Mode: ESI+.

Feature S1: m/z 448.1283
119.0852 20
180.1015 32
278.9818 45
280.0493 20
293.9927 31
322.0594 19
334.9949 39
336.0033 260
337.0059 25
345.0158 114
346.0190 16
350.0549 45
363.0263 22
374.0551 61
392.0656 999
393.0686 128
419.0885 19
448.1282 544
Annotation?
Likely metal adduct ion. Elutes at 249 s.

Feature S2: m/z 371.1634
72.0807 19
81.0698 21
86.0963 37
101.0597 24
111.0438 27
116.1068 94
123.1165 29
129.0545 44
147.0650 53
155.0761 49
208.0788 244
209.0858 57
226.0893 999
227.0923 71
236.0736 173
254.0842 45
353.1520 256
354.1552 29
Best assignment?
Precursor loses H2O to 353.1520. Low-mass fragments fit 147.0650 C6H11O4+, 116.1068 C6H14NO+. Formula candidates: C17H27N2O5S+, score 0.39. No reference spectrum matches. Elutes at 252 s.

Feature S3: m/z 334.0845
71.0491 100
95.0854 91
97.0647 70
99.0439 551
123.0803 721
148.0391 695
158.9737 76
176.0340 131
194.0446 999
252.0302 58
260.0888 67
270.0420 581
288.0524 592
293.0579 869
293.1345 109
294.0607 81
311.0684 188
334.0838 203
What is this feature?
Low-mass fragments fit 123.0803 C8H11O+, 99.0439 C5H7O2+, 97.0647 C6H9O+, 95.0854 C7H11+, 71.0491 C4H7O+. Formula: undetermined. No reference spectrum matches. Elutes at 247 s.

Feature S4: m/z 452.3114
69.0698 24
70.0651 244 C4H8N+
81.0698 12
83.0489 10
86.0964 14
95.0854 13
100.1119 999 C6H14N+
101.1153 35
128.1068 13
165.0883 20
184.1330 400 C10H18NO2+
185.1364 26
212.1279 520 C11H18NO3+
213.1311 39
224.1641 10
297.2166 20
325.2119 32
452.3126 114 C24H42N3O5+ precursor
Best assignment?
C24H42N3O5+; most likely C24H41N3O5 as [M+H]+. No structure assigned. Elutes at 257 s.

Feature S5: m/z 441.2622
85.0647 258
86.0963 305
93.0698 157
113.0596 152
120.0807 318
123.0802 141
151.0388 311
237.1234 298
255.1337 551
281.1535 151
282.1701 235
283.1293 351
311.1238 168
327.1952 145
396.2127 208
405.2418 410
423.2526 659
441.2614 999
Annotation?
Precursor loses H2O to 423.2526, 2 H2O to 405.2418. Low-mass fragments fit 123.0802 C8H11O+, 120.0807 C8H10N+, 113.0596 C6H9O2+, 93.0698 C7H9+, 86.0963 C5H12N+, 85.0647 C5H9O+. Often a marker: 120.0807 (phenylalanine immonium), 86.0963 (leucine or isoleucine immonium); isomers are possible. Formula candidates: C22H38ClN4O3+, score 0.09. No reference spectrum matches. Elutes at 242 s.

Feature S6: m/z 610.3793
58.0653 516 C3H8N+
86.0599 237 C4H8NO+
86.0963 299 C5H12N+
114.0548 999 C5H8NO2+
157.0969 254 C7H13N2O2+
164.1067 260 C10H14NO+
175.1075 562 C7H15N2O3+
192.1016 580 C11H14NO2+
202.1071 315 C9H16NO4+
210.1123 273 C11H16NO3+
277.1906 263 C16H25N2O2+
287.1596 600 C13H23N2O5+
451.2904 252 C23H39N4O5+
469.3010 279 C23H41N4O6+
483.2807 260 C23H39N4O7+
497.2958 465 C24H41N4O7+
592.3695 243 C30H50N5O7+ (H2O lost)
610.3792 962 C30H52N5O8+ precursor
What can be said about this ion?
[M+H]+ of C30H51N5O8; a weak lead is Hydroxydestruxin B, CCC(C)C1NC(=O)C2CCCN2C(=O)C(CC(C)(C)O)OC(=O)CCNC(=O)C(C)N(C)C(=O)C(C(C)C)N(C)C1=O or something close to it. Likely class: Peptidomimetics. Elutes at 267 s.
Ranked candidates for C30H51N5O8 [M+H]+: 0.26 Hydroxydestruxin B, CCC(C)C1NC(=O)C2CCCN2C(=O)C(CC(C)(C)O)OC(=O)CCNC(=O)C(C)N(C)C(=O)C(C(C)C)N(C)C1=O | 0.74 something else

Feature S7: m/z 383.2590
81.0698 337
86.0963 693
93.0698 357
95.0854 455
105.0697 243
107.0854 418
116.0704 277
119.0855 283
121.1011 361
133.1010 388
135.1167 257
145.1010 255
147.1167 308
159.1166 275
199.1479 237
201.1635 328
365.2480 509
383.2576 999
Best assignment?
Precursor loses H2O to 365.2480. Low-mass fragments fit 159.1166 C12H15+, 147.1167 C11H15+, 145.1010 C11H13+, 135.1167 C10H15+, 133.1010 C10H13+, 121.1011 C9H13+, 119.0855 C9H11+, 116.0704 C5H10NO2+, 107.0854 C8H11+, 105.0697 C8H9+, 95.0854 C7H11+, 93.0698 C7H9+, 86.0963 C5H12N+, 81.0698 C6H9+. Often a marker: 86.0963 (leucine or isoleucine immonium); isomers are possible. Formula: undetermined. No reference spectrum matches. Elutes at 244 s.

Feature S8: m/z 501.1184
83.0490 225 C5H7O+
101.0596 477 C5H9O2+
126.0548 178
158.0811 165
182.0810 289
200.0915 452
257.0239 331
269.0239 507
270.0313 344
309.0188 239
323.0701 224
339.0655 224
345.0398 177
351.0653 999
369.0759 504 C23H13O5+
387.0867 180 C23H15O6+
453.0969 185 C27H17O7+ (CH4O2 lost)
465.0968 885 C28H17O7+ (2 H2O lost)
Best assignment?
Ion formula probably C28H21O9+. May be an in-source fragment. Elutes at 254 s.

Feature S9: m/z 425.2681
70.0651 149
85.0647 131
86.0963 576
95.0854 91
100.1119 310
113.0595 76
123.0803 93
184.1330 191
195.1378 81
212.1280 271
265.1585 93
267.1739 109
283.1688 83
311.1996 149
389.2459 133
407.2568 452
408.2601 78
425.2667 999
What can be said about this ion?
Precursor loses H2O to 407.2568, 2 H2O to 389.2459. Low-mass fragments fit 123.0803 C8H11O+, 113.0595 C6H9O2+, 100.1119 C6H14N+, 95.0854 C7H11+, 86.0963 C5H12N+, 85.0647 C5H9O+, 70.0651 C4H8N+. Often a marker: 86.0963 (leucine or isoleucine immonium), 70.0651 (proline immonium); isomers are possible. Formula: undetermined. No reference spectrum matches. Elutes at 267 s.

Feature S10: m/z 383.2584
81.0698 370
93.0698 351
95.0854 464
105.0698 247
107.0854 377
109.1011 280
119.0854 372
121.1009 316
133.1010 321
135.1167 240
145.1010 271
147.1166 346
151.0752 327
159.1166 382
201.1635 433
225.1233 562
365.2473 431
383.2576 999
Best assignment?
Precursor loses H2O to 365.2473. Low-mass fragments fit 159.1166 C12H15+, 151.0752 C9H11O2+, 147.1166 C11H15+, 145.1010 C11H13+, 135.1167 C10H15+, 133.1010 C10H13+, 121.1009 C9H13+, 119.0854 C9H11+, 109.1011 C8H13+, 107.0854 C8H11+, 105.0698 C8H9+, 95.0854 C7H11+, 93.0698 C7H9+, 81.0698 C6H9+. Formula: undetermined. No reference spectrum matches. Elutes at 254 s.

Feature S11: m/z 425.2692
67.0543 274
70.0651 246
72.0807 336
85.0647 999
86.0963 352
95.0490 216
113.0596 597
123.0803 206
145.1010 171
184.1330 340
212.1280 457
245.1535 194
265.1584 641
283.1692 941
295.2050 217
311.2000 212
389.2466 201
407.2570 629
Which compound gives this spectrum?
Low-mass fragments fit 145.1010 C11H13+, 123.0803 C8H11O+, 113.0596 C6H9O2+, 95.0490 C6H7O+, 86.0963 C5H12N+, 85.0647 C5H9O+, 72.0807 C4H10N+, 70.0651 C4H8N+, 67.0543 C5H7+. Often a marker: 86.0963 (leucine or isoleucine immonium), 70.0651 (proline immonium); isomers are possible. Formula: undetermined. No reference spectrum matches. Elutes at 255 s.

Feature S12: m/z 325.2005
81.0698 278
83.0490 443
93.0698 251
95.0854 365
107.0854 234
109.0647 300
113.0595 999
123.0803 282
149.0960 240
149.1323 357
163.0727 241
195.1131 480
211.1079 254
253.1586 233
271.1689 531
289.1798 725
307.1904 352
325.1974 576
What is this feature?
Precursor loses H2O to 307.1904, 2 H2O to 289.1798, 3 H2O to 271.1689. Low-mass fragments fit 149.1323 C11H17+, 149.0960 C10H13O+, 123.0803 C8H11O+, 113.0595 C6H9O2+, 109.0647 C7H9O+, 107.0854 C8H11+, 95.0854 C7H11+, 93.0698 C7H9+, 83.0490 C5H7O+, 81.0698 C6H9+. Formula: undetermined. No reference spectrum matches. Elutes at 246 s.

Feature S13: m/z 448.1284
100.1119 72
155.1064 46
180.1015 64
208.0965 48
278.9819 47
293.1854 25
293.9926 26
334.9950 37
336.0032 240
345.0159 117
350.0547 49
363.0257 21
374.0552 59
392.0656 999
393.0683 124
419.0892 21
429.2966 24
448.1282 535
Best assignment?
Likely metal adduct ion. Elutes at 262 s.

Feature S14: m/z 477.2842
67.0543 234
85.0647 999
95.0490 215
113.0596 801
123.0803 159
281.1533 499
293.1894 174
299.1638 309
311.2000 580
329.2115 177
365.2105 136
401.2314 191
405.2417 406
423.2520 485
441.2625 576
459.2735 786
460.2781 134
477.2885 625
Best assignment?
Precursor loses H2O to 459.2735, 2 H2O to 441.2625, 3 H2O to 423.2520. Low-mass fragments fit 123.0803 C8H11O+, 113.0596 C6H9O2+, 95.0490 C6H7O+, 85.0647 C5H9O+, 67.0543 C5H7+. Formula: undetermined. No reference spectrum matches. Elutes at 245 s.

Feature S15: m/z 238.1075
55.0545 64 C4H7+
83.0490 41 C5H7O+
95.0490 33
101.0596 98 C5H9O2+
125.0231 43 C6H5O3+
125.0595 32
138.0547 703 C7H8NO2+
139.0388 39
142.0496 40
150.0910 83 C9H12NO+ (C3H4O3 lost)
153.0907 103 C9H13O2+ (C3H3NO2 lost)
161.0594 25
178.0859 111 C10H12NO2+ (C2H4O2 lost)
180.1016 33
181.0856 59 C10H13O3+ (C2H3NO lost)
197.0806 63 C10H13O4+ (C2H3N lost)
198.1121 999
238.1069 485 C12H16NO4+ precursor
What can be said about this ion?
C12H16NO4+; most likely C12H16NO4 as [M]+. No structure assigned. Elutes at 244 s.
Ranked candidates for C12H16NO4 [M]+: 0.12 COC(=O)c1ccc[n+](CCCCC(=O)O)c1 (in silico) | 0.88 something else

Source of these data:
Organism or sample type: Alternaria
Instrument: Q Exactive
Sample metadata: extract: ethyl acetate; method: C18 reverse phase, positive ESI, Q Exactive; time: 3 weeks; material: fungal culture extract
Data set: Chemical and Genetic Fungal Diversity
